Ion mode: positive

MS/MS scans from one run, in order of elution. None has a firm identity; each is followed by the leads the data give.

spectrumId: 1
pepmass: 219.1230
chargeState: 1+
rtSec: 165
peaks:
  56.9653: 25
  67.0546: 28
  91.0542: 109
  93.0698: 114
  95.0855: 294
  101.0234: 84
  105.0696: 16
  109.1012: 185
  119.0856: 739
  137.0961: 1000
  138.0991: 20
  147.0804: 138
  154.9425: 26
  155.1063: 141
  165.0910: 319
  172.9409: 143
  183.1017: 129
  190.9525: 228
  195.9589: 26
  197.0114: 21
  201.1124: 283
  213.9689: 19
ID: Tentatively 4-hydroxydecanedioic acid, O=C(O)CCCCCC(O)CCC(=O)O or a related isomer (C10H18O5, [M+H]+). Likely class: Hydroxy acids and derivatives.
Assigned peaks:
  201.1124 C10H17O4+
  183.1017 C10H15O3+
  165.0910 C10H13O2+
  155.1063 C9H15O2+
  147.0804 C10H11O+
  137.0961 C9H13O+
  119.0856 C9H11+
  109.1012 C8H13+
  101.0234 C4H5O3+
  95.0855 C7H11+
  93.0698 C7H9+
  91.0542 C7H7+
Chance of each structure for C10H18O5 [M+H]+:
  0.30 Hydroxysebacic acid, O=C(O)CCCCCCC(O)CC(=O)O
  0.05 4-hydroxydecanedioic acid, O=C(O)CCCCCC(O)CCC(=O)O
  0.05 5-Hydroxysebacate, O=C(O)CCCCC(O)CCCC(=O)O
  0.03 2-Hydroxydecanedioic acid, O=C(O)CCCCCCCC(O)C(=O)O
  0.57 other

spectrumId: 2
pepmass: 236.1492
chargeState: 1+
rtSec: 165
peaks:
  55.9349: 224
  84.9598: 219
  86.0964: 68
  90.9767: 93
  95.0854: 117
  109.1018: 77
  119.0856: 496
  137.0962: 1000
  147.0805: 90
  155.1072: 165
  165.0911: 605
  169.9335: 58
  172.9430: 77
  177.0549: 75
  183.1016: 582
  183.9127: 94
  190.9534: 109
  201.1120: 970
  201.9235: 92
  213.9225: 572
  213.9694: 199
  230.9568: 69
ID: Tentatively Hydroxysebacic acid, O=C(O)CCCCCCC(O)CC(=O)O or a related isomer (C10H18O5, [M+NH4]+).
Assigned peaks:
  201.1120 C10H17O4+
  183.1016 C10H15O3+
  165.0911 C10H13O2+
  155.1072 C9H15O2+
  147.0805 C10H11O+
  137.0962 C9H13O+
  119.0856 C9H11+
  109.1018 C8H13+
  95.0854 C7H11+
Chance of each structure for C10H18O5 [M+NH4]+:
  0.44 Hydroxysebacic acid, O=C(O)CCCCCCC(O)CC(=O)O
  0.05 2-Hydroxydecanedioic acid, O=C(O)CCCCCCCC(O)C(=O)O
  0.05 5-Hydroxysebacate, O=C(O)CCCCC(O)CCCC(=O)O
  0.04 4-hydroxydecanedioic acid, O=C(O)CCCCCC(O)CCC(=O)O
  0.42 other

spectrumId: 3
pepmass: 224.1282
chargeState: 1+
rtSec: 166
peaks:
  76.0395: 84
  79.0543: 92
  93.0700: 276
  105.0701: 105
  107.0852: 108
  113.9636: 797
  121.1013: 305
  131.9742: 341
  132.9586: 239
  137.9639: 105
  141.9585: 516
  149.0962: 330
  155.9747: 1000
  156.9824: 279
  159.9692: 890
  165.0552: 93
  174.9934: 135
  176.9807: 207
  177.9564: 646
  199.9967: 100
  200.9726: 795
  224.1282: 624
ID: Tentative composition C12H18NO3+. This spectrum alone may not be enough to confirm it. Some main peaks are unassigned, so the spectrum may be mixed.

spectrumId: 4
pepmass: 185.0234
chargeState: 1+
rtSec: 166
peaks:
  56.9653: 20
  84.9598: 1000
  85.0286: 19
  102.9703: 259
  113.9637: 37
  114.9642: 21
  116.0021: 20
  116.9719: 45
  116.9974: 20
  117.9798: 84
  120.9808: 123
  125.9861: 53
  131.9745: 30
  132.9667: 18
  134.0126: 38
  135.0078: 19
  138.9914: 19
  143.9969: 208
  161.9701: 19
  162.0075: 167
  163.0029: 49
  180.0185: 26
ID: Probably not a sample metabolite as such: calcium adduct ion, CaC5H9N2O3+.

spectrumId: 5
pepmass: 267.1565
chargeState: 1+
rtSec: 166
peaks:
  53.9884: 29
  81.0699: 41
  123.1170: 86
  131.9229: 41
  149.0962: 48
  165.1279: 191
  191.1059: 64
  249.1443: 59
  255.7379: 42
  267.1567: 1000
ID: Tentative composition C13H24NaO4+.
Assigned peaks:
  267.1567 precursor
  165.1279 C11H17O+
  149.0962 C10H13O+
  123.1170 C9H15+
  81.0699 C6H9+
Chance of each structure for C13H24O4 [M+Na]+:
  0.05 7-Megastigmene-3,5,6,9-tetraol, CC(O)C=CC1(O)C(C)(C)CC(O)CC1(C)O
  0.05 CC(C)C(O)C1(C)CCC(C(=O)O)C(C)(C)O1
  0.03 CC(C)C1CCC(C)(O)CC1C(=O)OCCO (in silico)
  0.87 other

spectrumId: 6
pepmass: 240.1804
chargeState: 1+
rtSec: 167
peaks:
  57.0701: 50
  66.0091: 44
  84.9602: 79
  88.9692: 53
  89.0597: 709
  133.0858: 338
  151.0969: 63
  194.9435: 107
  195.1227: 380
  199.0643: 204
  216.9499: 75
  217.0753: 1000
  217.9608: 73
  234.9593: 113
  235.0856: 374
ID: Composition C10H26NO5+; not identified further. A better scan would help confirm this. Some main peaks are unassigned, so the spectrum may be mixed.

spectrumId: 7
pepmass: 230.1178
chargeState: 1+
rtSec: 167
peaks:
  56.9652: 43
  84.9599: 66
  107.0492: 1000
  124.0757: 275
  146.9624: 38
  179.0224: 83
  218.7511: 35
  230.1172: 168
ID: Tentative composition C14H16NO2+.
Assigned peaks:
  230.1172 precursor
  124.0757 C7H10NO+
  107.0492 C7H7O+

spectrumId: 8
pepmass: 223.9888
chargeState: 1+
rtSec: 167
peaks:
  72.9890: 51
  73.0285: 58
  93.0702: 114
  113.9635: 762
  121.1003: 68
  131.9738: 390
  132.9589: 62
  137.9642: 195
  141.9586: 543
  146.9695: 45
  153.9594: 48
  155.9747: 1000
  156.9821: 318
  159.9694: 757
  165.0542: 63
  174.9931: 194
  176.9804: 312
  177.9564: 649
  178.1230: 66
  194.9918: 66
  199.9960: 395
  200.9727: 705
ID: Likely inorganic or metal-containing ion.

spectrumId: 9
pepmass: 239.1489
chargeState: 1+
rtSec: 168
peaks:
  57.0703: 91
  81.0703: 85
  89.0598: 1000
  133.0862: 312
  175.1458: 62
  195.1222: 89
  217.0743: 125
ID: Tentatively pentaethylene glycol, OCCOCCOCCOCCOCCO (C10H22O6, [M+H]+). Likely class: Organooxygen compounds.
Assigned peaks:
  195.1222 C8H19O5+
  133.0862 C6H13O3+
  89.0598 C4H9O2+
  81.0703 C6H9+
  57.0703 C4H9+
Chance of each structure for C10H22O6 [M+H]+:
  0.67 pentaethylene glycol, OCCOCCOCCOCCOCCO
  0.33 other

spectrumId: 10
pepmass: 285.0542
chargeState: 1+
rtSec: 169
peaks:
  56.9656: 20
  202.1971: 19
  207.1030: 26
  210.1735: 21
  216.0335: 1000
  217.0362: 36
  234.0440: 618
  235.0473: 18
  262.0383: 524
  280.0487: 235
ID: Probably not a sample metabolite as such: calcium adduct ion, CaC13H13N2O3+.

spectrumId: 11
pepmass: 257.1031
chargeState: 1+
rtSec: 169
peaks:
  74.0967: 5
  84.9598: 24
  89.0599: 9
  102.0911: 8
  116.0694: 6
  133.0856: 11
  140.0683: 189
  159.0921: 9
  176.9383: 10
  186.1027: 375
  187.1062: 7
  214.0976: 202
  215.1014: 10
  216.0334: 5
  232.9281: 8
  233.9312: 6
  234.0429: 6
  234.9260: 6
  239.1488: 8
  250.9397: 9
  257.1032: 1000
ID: Likely Lumiflavin, Cc1cc2nc3c(O)nc(=O)nc-3n(C)c2cc1C (C13H12N4O2, [M+H]+).
Assigned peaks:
  257.1032 precursor
  214.0976 C12H12N3O+
  186.1027 C11H12N3+
  140.0683 C5H8N4O+•
Chance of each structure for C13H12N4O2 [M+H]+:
  0.81 Lumiflavin, Cc1cc2nc3c(O)nc(=O)nc-3n(C)c2cc1C
  0.19 other

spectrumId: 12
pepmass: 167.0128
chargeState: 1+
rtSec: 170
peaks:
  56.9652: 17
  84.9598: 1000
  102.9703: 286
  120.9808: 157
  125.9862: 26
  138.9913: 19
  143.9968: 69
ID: Likely inorganic or metal-containing ion.

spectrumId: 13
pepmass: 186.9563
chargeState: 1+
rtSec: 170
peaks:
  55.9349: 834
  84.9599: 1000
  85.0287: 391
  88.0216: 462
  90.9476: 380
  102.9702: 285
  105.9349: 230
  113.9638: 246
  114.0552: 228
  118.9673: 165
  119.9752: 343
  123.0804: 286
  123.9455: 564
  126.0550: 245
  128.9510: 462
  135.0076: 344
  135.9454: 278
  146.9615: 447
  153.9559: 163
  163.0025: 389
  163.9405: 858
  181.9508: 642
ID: Likely inorganic or metal-containing ion.

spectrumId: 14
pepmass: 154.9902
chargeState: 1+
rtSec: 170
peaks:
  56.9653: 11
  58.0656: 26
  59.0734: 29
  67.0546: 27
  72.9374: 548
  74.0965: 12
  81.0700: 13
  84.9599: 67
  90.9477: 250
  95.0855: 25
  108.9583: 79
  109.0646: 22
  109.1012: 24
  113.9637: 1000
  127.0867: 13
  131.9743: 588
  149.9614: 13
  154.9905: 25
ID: Likely inorganic or metal-containing ion.

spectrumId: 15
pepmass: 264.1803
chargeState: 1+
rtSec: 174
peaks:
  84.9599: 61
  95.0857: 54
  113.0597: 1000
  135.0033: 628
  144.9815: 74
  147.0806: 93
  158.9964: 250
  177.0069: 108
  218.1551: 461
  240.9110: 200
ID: Likely formula C12H22O5 ([M+NH4]+, ion C12H26NO5+). Some main peaks are unassigned, so the spectrum may be mixed.

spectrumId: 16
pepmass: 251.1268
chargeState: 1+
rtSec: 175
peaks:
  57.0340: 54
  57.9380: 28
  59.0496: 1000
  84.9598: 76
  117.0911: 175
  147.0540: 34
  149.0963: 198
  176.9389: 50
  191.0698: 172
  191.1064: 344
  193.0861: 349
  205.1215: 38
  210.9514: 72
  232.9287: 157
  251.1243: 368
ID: Tentative composition C12H20NaO4+.
Assigned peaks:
  251.1243 precursor
  191.1064 C12H15O2+
  149.0963 C10H13O+
  117.0911 C6H13O2+
  59.0496 C3H7O+
  57.0340 C3H5O+

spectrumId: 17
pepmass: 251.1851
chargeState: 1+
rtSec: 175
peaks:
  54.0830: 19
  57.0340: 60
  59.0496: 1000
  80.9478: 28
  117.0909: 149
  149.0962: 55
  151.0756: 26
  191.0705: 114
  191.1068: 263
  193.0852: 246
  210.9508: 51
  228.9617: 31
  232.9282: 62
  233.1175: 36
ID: Tentatively Tetrapropylene glycol, CC(O)COC(C)COC(C)COC(C)CO (C12H26O5, [M+H]+).
Assigned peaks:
  149.0962 C10H13O+
  117.0909 C6H13O2+
  59.0496 C3H7O+
  57.0340 C3H5O+
Chance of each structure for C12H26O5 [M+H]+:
  0.61 Tetrapropylene glycol, CC(O)COC(C)COC(C)COC(C)CO
  0.05 CC(O)COC(C)COCC(C)OCC(C)O
  0.04 3-[3-[3-(3-hydroxypropoxy)propoxy]propoxy]propan-1-ol, OCCCOCCCOCCCOCCCO
  0.03 1-[2-[2-(2-hydroxypropoxy)propoxy]propoxy]propan-2-ol, CC(O)COCC(C)OCC(C)OCC(C)O
  0.03 CC(O)COCC(C)OC(C)COCC(C)O
  0.24 other

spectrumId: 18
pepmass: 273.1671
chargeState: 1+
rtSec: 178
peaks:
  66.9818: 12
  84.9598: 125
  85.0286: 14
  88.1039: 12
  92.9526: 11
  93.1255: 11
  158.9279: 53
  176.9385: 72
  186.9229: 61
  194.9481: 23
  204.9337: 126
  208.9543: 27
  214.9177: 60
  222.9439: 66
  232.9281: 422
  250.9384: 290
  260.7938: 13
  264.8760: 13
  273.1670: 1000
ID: Composition C12H26NaO5+; not identified further. Another ion of the same compound would help confirm this.

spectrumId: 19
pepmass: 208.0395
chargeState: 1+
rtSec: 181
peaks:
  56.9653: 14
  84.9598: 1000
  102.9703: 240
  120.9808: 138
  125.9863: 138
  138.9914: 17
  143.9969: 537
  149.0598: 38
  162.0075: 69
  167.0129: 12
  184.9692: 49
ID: Probably not a sample metabolite as such: calcium adduct ion, CaC7H10N3O2+.

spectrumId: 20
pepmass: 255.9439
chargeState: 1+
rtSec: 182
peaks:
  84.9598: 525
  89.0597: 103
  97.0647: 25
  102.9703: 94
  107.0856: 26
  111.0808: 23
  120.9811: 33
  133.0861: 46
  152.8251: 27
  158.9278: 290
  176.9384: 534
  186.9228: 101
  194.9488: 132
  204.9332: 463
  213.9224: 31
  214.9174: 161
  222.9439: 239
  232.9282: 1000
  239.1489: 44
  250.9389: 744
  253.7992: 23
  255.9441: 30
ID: Likely inorganic or metal-containing ion.

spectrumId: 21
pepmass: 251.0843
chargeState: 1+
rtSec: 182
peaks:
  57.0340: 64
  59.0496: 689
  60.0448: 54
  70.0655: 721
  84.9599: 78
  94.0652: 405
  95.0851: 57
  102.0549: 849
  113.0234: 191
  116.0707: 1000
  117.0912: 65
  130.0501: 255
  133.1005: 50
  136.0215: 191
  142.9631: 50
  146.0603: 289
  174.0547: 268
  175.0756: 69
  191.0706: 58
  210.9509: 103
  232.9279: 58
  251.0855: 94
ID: Tentatively 1-(phenylcarbamothioyl)pyrrolidine-2-carboxylic acid, O=C(O)C1CCCN1C(=S)Nc1ccccc1 (C12H14N2O2S, [M+H]+). Likely class: Carboxylic acids and derivatives.
Assigned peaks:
  251.0855 precursor
  175.0756 C11H11O2+
  174.0547 C10H8NO2+
  146.0603 C9H8NO+
  136.0215 C7H6NS+
  133.1005 C10H13+
  116.0707 C5H10NO2+
  102.0549 C4H8NO2+
  95.0851 C7H11+
  94.0652 C6H8N+
  70.0655 C4H8N+
  60.0448 C2H6NO+
  59.0496 C3H7O+
  57.0340 C3H5O+
Chance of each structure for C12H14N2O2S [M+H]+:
  0.52 1-(phenylcarbamothioyl)pyrrolidine-2-carboxylic acid, O=C(O)C1CCCN1C(=S)Nc1ccccc1
  0.48 other

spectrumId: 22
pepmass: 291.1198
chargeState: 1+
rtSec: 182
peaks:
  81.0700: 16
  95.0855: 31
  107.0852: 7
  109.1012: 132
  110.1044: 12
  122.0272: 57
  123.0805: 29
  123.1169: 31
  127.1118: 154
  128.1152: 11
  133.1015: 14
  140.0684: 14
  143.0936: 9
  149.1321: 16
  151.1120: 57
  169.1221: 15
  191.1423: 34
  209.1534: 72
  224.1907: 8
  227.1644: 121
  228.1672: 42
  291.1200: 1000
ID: Tentative composition C14H20NaO5+. Another ion of the same compound would help confirm this.
Assigned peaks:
  291.1200 precursor
  169.1221 C10H17O2+
  151.1120 C10H15O+
  149.1321 C11H17+
  133.1015 C10H13+
  127.1118 C8H15O+
  123.1169 C9H15+
  123.0805 C8H11O+
  109.1012 C8H13+
  107.0852 C8H11+
  95.0855 C7H11+
  81.0700 C6H9+
